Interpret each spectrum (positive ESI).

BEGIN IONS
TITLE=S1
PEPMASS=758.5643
125.002 13
184.073 100 C5H15NO4P+
185.080 11 C9H13O4+
261.186 9 C17H25O2+
333.912 10
355.180 10
486.219 10
534.134 11
563.888 12
636.041 9
END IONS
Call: A weak lead: PC 34:2, C42H80NO8P, [M+H]+. (p = 0.65). Retention 6.6 min.

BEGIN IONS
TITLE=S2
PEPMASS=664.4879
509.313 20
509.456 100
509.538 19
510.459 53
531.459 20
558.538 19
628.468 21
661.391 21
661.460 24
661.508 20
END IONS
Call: Best ion formula, uncertain: C35H71NO8P+. A better scan would help confirm this. Retention 12.2 min.

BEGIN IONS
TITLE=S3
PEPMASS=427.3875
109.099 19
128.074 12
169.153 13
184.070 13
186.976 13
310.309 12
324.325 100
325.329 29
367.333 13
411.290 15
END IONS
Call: Best ion formula, uncertain: C25H51N2O3+. Some main peaks are unassigned, so the spectrum may be mixed. Retention 9.7 min.

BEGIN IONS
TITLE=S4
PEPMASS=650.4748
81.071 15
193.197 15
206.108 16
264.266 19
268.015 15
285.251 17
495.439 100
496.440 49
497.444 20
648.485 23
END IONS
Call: Best ion formula, uncertain: C34H69NO8P+. Retention 10.8 min.

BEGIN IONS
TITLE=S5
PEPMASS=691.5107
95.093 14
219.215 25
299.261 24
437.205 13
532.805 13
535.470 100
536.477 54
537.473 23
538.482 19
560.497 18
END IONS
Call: No confident formula. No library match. Retention 13.1 min.

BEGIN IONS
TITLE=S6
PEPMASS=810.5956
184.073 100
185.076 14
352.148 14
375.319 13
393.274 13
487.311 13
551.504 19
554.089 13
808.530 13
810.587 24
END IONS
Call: Best ion formula, uncertain: C46H85NO8P+. A better scan would help confirm this. Retention 7.5 min.

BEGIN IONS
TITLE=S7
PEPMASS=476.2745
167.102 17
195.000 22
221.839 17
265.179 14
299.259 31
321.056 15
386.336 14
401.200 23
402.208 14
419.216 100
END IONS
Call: Best ion formula, uncertain: C21H44NNaO7P+. Retention 6.4 min.

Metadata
Mass spectrometer: maXis
Run type: medium control
Title: Bicarbonate and Pseudomonas 3D
